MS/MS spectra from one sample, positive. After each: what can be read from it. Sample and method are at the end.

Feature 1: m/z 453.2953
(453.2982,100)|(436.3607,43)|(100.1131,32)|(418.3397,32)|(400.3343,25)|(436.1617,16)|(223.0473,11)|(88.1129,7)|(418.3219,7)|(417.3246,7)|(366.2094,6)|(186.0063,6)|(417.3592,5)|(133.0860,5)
Small ions: 100.1131 C6H14N+, 88.1129 C5H14N+. Elutes at 2.1 min.

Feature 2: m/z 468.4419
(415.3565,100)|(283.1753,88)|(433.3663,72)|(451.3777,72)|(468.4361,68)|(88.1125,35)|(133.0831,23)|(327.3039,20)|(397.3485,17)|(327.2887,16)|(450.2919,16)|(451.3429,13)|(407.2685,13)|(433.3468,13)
Small ions: 88.1125 C5H14N+. Elutes at 2.1 min.

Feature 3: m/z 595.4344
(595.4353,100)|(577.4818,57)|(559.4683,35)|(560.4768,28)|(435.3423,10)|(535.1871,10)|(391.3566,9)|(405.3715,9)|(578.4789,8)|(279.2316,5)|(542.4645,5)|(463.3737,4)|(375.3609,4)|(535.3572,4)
Best ion formula, uncertain: C36H60NaO5+. Another ion of the same compound would help confirm this. Elutes at 2.3 min.

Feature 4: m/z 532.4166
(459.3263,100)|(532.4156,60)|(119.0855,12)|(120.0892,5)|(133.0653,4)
Small ions: 119.0855 C9H11+. Formula candidates: C36H54NO2+ (64% of fragment height). Elutes at 2.3 min.

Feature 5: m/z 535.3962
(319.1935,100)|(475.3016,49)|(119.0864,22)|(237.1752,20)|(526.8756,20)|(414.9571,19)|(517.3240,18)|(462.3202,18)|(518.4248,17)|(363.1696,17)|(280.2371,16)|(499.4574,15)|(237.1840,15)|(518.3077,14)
Small ions: 119.0864 C9H11+. Elutes at 2.8 min.

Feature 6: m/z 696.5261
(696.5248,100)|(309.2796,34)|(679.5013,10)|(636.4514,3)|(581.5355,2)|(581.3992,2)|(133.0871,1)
Mass differences fit NH3 to 679.5013. Main product ions: 679.5013 C36H71O11+, 309.2796 C20H37O2+. [M+NH4]+ of C36H70O11; a weak lead is CCCCCCCCC=CCCCCCCCC(=O)OCCOCCOCCOCCOCCOCCOCCOCCOCCO or something close to it. Elutes at 2.9 min.
Chance of each structure for C36H70O11 [M+NH4]+: CCCCCCCCC=CCCCCCCCC(=O)OCCOCCOCCOCCOCCOCCOCCOCCOCCO (0.58) | none of these (0.42)

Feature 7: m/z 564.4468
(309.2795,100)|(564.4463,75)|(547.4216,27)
Mass differences fit NH3 to 547.4216. Peaks explained: 547.4216 C30H59O8+, 309.2795 C20H37O2+. Best ion formula, uncertain: C30H62NO8+. Elutes at 3.0 min.

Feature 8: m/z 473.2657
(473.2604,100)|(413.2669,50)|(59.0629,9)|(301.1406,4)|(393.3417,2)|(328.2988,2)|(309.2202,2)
Formula candidates: C24H42O7P+ (66% of fragment height). Elutes at 3.1 min.

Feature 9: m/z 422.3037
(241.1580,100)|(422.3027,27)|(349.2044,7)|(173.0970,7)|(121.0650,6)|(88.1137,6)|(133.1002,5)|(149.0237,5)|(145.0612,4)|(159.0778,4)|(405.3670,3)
Formula candidates: C28H40NO2+ (46% of fragment height). Elutes at 3.6 min.

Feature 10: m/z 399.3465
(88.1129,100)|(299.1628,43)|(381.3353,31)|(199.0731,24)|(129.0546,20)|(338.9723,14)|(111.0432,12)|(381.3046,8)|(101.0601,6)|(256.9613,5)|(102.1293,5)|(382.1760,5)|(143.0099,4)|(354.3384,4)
Mass differences fit H2O to 381.3353. Small ions: 101.0601 C5H9O2+, 88.1129 C5H14N+. Elutes at 3.9 min.

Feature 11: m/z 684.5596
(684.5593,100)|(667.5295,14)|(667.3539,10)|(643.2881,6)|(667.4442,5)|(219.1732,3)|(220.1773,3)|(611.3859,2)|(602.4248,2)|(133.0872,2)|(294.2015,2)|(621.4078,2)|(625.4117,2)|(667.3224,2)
No confident match or formula. Elutes at 4.2 min.

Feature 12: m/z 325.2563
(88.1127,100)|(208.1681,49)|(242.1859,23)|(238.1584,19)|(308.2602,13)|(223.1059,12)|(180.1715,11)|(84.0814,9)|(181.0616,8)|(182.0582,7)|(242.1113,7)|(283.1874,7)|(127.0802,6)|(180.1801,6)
Small ions: 88.1127 C5H14N+, 84.0814 C5H10N+. Elutes at 4.5 min.

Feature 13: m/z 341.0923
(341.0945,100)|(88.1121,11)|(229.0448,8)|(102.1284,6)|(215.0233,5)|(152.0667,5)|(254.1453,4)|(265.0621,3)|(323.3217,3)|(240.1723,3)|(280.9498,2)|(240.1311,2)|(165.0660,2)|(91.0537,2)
Small ions: 102.1284 C6H16N+, 91.0537 C7H7+, 88.1121 C5H14N+. Possible markers: 91.0537 (benzyl or tropylium). Elutes at 4.5 min.

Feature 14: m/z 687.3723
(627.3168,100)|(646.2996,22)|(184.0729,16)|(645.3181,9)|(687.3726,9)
Formula candidates: C38H55O11+ (62% of fragment height). Elutes at 4.8 min.

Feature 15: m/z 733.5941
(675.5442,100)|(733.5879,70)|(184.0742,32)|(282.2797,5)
Formula candidates: C40H81N2O9+ (83% of fragment height). Elutes at 5.1 min.

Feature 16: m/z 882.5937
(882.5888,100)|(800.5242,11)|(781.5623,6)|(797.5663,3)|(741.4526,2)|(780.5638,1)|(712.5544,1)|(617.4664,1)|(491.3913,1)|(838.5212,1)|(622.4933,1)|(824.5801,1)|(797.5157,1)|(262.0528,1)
Tentatively the lipid Hex2Cer 34:2;O2 (C46H85NO13, [M+Na]+). Another ion of the same compound would help confirm this. Elutes at 5.4 min.

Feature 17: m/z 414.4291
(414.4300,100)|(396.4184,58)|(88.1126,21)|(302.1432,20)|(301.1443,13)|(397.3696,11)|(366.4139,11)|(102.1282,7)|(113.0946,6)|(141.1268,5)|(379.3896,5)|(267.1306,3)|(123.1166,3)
Mass differences fit H2O to 396.4184. Fragment formulas: 141.1268 C9H17O+, 102.1282 C6H16N+, 88.1126 C5H14N+. Ion formula C26H56NO2+; adduct and structure open. Elutes at 5.5 min.

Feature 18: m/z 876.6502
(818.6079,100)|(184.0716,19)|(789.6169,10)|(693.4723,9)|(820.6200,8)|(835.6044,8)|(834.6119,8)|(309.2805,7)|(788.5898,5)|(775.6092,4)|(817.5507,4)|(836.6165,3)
Best ion formula, uncertain: C51H91NO8P+. Another ion of the same compound would help confirm this. Elutes at 7.0 min.

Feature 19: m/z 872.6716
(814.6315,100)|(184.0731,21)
Best ion formula, uncertain: C47H96NNaO9P+. Another ion of the same compound would help confirm this. Elutes at 7.4 min.

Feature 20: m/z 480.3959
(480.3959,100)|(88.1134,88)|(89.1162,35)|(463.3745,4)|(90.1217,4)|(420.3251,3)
Best ion formula, uncertain: C29H52NO4+. What was isolated is the M+2 isotope of that ion. Elutes at 8.0 min.

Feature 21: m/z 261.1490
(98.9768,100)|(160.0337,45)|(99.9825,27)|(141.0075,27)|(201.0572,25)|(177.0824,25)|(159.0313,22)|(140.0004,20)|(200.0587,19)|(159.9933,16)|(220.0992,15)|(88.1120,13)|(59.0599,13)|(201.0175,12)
Small ions: 88.1120 C5H14N+, 59.0599 C2H7N2+. Elutes at 8.5 min.

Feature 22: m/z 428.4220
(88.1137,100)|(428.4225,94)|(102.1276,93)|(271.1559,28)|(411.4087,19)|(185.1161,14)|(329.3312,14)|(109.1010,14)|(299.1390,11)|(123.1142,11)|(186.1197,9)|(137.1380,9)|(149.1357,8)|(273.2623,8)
Small ions: 109.1010 C8H13+, 102.1276 C6H16N+. Elutes at 8.5 min.

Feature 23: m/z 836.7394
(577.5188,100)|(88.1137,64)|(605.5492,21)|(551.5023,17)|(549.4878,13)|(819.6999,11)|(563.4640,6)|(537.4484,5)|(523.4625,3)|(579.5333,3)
Best ion formula, uncertain: C51H98NO7+. Elutes at 9.8 min.

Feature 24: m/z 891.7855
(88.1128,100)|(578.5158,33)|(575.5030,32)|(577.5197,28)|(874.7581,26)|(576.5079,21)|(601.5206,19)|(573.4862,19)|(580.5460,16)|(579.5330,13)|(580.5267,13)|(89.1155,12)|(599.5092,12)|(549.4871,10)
Mass differences fit NH3 to 874.7581. Small ions: 88.1128 C5H14N+. Elutes at 10.1 min.

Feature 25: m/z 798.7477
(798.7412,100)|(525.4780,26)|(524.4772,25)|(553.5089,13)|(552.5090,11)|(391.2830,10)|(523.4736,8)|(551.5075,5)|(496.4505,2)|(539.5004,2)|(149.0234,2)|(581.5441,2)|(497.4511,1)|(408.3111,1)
Best ion formula, uncertain: C49H98NO6+. What was isolated is the M+2 isotope of that ion. Elutes at 10.3 min.

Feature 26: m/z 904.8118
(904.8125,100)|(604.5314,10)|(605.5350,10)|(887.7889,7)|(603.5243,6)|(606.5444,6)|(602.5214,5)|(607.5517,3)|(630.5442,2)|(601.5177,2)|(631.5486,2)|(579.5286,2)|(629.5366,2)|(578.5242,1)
Mass differences fit NH3 to 887.7889. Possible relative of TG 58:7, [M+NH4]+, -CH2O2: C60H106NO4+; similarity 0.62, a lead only. Elutes at 10.4 min.

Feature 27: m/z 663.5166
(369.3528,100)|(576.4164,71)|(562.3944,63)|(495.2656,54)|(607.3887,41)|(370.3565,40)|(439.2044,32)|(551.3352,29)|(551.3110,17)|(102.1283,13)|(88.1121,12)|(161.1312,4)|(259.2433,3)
Small ions: 102.1283 C6H16N+, 88.1121 C5H14N+. Elutes at 10.5 min.

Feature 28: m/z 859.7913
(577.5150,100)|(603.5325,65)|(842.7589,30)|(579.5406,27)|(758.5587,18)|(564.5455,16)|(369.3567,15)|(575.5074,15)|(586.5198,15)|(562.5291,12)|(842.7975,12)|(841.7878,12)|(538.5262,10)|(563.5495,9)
Best ion formula, uncertain: C55H104NO5+. What was isolated is the M+1 isotope of that ion. Elutes at 10.6 min.

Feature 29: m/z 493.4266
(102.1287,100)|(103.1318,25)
Best ion formula, uncertain: C31H57O4+. Possibly formed in the source. Some main peaks are unassigned, so the spectrum may be mixed. Elutes at 11.1 min.

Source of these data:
Organism or sample type: Homo sapiens
Study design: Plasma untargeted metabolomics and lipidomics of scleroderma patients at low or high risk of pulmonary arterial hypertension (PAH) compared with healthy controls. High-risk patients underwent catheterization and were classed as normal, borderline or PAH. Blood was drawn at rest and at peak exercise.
Clinical group: scleroderma, low risk of PAH
Treatment: peak exercise
Method: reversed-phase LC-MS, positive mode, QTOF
Material: plasma
Title: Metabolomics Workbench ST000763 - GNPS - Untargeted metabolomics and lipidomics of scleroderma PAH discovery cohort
